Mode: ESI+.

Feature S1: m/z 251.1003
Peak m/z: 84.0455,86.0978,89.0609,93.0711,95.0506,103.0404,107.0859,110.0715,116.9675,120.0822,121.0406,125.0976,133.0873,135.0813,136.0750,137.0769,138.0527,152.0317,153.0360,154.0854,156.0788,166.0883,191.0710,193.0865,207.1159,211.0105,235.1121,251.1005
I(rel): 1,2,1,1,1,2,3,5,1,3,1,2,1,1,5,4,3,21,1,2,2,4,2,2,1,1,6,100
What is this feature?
[M+Na]+ of C10H16N2O4; a weak lead is Pyroglutamylvaline, CC(C)C(NC(=O)C1CCC(=O)N1)C(=O)O or something close to it. Class: Carboxylic acids and derivatives. Estimated probability 0.57. Elutes at 1.1 min.
Structure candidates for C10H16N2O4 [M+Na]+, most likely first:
  21% Pyroglutamylvaline, CC(C)C(NC(=O)C1CCC(=O)N1)C(=O)O
  79% none of these

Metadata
Sample origin: Homo sapiens
Acquired on: Q Exactive
Preparation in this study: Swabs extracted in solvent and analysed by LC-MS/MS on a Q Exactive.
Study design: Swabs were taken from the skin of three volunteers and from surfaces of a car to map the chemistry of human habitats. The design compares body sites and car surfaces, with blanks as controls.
Run details: material: skin swab; area: right
Data set: MS Group 3 through 3
